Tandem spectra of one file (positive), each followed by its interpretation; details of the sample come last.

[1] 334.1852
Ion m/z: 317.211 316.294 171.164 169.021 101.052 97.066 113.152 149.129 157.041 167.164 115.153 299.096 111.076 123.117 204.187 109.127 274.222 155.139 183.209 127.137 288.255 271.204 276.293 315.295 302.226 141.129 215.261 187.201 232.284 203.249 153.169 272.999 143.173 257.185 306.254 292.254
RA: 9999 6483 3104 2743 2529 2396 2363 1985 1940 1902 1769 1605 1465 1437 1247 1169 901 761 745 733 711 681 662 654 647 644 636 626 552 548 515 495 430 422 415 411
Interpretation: Ion formula C15H28NO7+; adduct and structure open. This scan alone may not settle the call. Some main peaks are unassigned, so the spectrum may be mixed. Observed at 388 s.

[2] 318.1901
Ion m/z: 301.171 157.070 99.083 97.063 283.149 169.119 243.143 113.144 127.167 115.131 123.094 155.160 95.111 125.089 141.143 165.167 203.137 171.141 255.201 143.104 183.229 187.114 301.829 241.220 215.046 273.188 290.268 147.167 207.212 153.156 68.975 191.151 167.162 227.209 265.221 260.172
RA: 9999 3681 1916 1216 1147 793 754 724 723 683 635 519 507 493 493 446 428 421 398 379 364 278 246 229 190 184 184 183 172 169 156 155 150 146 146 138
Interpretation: Ion formula C15H28NO6+; adduct and structure open. This scan alone may not settle the call. Some main peaks are unassigned, so the spectrum may be mixed. Observed at 388 s.

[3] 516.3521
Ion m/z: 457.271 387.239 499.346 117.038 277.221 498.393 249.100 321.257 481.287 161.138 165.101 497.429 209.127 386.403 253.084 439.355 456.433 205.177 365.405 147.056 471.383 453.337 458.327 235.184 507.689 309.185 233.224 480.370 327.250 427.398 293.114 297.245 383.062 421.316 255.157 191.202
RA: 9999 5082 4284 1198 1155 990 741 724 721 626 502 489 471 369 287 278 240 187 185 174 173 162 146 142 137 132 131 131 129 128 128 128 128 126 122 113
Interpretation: Ion formula C27H50NO8+; adduct and structure open. This scan alone may not settle the call. Observed at 389 s.

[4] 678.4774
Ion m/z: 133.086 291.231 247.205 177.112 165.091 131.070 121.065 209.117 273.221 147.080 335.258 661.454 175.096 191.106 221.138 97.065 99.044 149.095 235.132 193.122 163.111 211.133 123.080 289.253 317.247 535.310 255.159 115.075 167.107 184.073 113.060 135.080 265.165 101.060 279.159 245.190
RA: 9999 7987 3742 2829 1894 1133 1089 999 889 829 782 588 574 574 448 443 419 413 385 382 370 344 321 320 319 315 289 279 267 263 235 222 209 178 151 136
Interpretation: [M+NH4]+ of C35H64O11; a weak lead is CCCCCCCCCc1ccc(OCCOCCOCCOCCOCCOCCOCCOCCOCCOCCO)cc1 or something close to it. Estimated probability 0.53. Observed at 391 s.
Candidates for C35H64O11 [M+NH4]+, with the chance of each: CCCCCCCCCc1ccc(OCCOCCOCCOCCOCCOCCOCCOCCOCCOCCO)cc1: 0.34; CC(C)CC(C)CC(C)c1ccc(OCCOCCOCCOCCOCCOCCOCCOCCOCCOCCO)cc1: 0.06; CCC(C)CCC(CC)c1ccc(OCCOCCOCCOCCOCCOCCOCCOCCOCCOCCO)cc1: 0.06; CCCCCCC(C)(C)c1ccc(OCCOCCOCCOCCOCCOCCOCCOCCOCCOCCO)cc1: 0.04; CC(C)CCCCCCc1ccc(OCCOCCOCCOCCOCCOCCOCCOCCOCCOCCO)cc1: 0.03; something else: 0.47
Peaks: m/z 97.065 C6H9O+; m/z 99.044 C5H7O2+; m/z 121.065 C8H9O+; m/z 131.070 C6H11O3+; m/z 133.086 C6H13O3+; m/z 147.080 C10H11O+; m/z 149.095 C10H13O+; m/z 165.091 C10H13O2+; m/z 175.096 C8H15O4+; m/z 177.112 C8H17O4+; m/z 191.106 C12H15O2+; m/z 209.117 C12H17O3+; m/z 221.138 C10H21O5+; m/z 247.205 C17H27O+; m/z 273.221 C19H29O+; m/z 291.231 C19H31O2+; m/z 335.258 C21H35O3+

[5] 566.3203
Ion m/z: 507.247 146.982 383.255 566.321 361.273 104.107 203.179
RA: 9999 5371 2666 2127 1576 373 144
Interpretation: Probably LPC 20:4, C28H50NO7P, as [M+Na]+. Estimated probability 0.85. Observed at 394 s.
Peaks: m/z 146.982 C2H5NaO4P+; m/z 361.273 C23H37O3+; m/z 507.247 C25H41NaO7P+; m/z 566.321 C28H50NNaO7P+ (precursor)

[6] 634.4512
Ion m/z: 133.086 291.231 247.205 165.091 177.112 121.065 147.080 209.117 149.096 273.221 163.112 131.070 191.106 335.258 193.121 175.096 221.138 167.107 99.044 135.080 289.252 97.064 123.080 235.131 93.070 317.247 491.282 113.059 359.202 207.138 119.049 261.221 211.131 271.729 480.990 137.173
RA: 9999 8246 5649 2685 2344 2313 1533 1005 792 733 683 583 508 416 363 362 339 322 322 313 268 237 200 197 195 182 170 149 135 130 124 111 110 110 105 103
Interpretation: Tentatively Nonoxynol-9, CCCCCCCCCc1ccc(OCCOCCOCCOCCOCCOCCOCCOCCOCCO)cc1 (C33H60O10, [M+NH4]+). Estimated probability 0.52. Observed at 395 s.
Candidates for C33H60O10 [M+NH4]+, with the chance of each: Nonoxynol-9, CCCCCCCCCc1ccc(OCCOCCOCCOCCOCCOCCOCCOCCOCCO)cc1: 0.52; CCC(C)CCC(CC)c1ccc(OCCOCCOCCOCCOCCOCCOCCOCCOCCO)cc1: 0.07; CCC(C)CC(C)(CC)c1ccc(OCCOCCOCCOCCOCCOCCOCCOCCOCCO)cc1: 0.06; CCCCCCC(C)(C)c1ccc(OCCOCCOCCOCCOCCOCCOCCOCCOCCO)cc1: 0.05; something else: 0.30
Peaks: m/z 121.065 C8H9O+; m/z 131.070 C6H11O3+; m/z 133.086 C6H13O3+; m/z 147.080 C10H11O+; m/z 149.096 C10H13O+; m/z 163.112 C11H15O+; m/z 165.091 C10H13O2+; m/z 177.112 C8H17O4+; m/z 191.106 C12H15O2+; m/z 209.117 C12H17O3+; m/z 247.205 C17H27O+; m/z 273.221 C19H29O+; m/z 291.231 C19H31O2+; m/z 335.258 C21H35O3+

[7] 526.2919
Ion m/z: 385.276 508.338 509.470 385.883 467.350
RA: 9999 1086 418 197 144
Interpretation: Ion formula probably C27H45NO7P+. This scan alone may not settle the call. Observed at 397 s.

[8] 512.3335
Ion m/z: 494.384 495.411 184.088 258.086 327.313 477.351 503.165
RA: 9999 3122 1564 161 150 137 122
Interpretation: Ion formula C24H51NO8P+; adduct and structure open. This scan alone may not settle the call. Some main peaks are unassigned, so the spectrum may be mixed. Observed at 403 s.

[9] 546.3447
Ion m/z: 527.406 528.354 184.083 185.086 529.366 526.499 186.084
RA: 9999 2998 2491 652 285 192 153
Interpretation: Ion formula probably C28H51NO7P+. The selected precursor is its M+2 isotope peak. Observed at 407 s.

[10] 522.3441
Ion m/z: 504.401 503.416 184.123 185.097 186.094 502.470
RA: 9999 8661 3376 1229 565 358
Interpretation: Ion formula probably C26H51NO7P+. The selected precursor is its M+2 isotope peak. Observed at 412 s.

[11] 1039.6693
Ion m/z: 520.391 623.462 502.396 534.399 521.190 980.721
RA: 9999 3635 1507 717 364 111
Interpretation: Ion formula probably C52H101N2O14P2+. This scan alone may not settle the call. Some main peaks are unassigned, so the spectrum may be mixed. Observed at 412 s.

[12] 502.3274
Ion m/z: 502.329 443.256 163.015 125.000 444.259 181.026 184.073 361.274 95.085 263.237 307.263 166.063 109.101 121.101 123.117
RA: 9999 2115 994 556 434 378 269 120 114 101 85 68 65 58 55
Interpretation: Probably LPC O-18:4, C26H48NO6P, as [M+H]+. Estimated probability 0.87. Observed at 412 s.
Peaks: m/z 95.085 C7H11+; m/z 125.000 C2H6O4P+; m/z 163.015 C5H8O4P+; m/z 181.026 C5H10O5P+; m/z 184.073 C5H15NO4P+; m/z 263.237 C18H31O+; m/z 307.263 C20H35O2+; m/z 361.274 C23H37O3+; m/z 443.256 C23H40O6P+; m/z 502.329 C26H49NO6P+ (precursor)

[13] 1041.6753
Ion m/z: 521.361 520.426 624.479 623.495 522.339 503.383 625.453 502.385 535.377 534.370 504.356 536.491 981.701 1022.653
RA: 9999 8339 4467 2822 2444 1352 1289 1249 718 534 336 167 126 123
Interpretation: Ion formula probably C52H101N2O14P2+. The selected precursor is its M+2 isotope peak. Observed at 414 s.

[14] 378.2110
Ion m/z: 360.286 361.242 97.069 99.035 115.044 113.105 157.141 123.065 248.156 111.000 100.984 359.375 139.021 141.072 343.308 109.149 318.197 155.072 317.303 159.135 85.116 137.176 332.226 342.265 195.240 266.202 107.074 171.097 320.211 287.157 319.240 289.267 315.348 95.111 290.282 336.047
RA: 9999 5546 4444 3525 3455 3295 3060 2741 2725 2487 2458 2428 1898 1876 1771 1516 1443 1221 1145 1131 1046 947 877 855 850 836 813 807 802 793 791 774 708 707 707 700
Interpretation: Ion formula probably C17H32NO8+. This scan alone may not settle the call. Some main peaks are unassigned, so the spectrum may be mixed. Observed at 419 s.

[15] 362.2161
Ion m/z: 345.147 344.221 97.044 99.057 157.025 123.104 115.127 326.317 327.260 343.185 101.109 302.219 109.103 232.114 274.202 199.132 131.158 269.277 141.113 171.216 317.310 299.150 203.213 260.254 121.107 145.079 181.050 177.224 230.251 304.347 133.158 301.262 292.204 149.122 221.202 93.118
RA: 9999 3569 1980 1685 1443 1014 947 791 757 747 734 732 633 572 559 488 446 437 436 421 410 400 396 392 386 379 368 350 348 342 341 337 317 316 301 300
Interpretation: Ion formula C17H32NO7+; adduct and structure open. This scan alone may not settle the call. Some main peaks are unassigned, so the spectrum may be mixed. Observed at 419 s.

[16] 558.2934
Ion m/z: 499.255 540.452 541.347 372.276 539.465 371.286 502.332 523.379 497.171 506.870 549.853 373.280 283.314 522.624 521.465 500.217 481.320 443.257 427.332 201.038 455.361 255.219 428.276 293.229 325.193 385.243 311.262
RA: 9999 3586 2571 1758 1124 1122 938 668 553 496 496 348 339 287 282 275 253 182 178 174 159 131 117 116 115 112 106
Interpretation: Ion formula probably C26H50KNO7P+. Another ion of the same compound would help confirm this. Observed at 420 s.

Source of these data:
MS platform: LTQ Velos ETD
This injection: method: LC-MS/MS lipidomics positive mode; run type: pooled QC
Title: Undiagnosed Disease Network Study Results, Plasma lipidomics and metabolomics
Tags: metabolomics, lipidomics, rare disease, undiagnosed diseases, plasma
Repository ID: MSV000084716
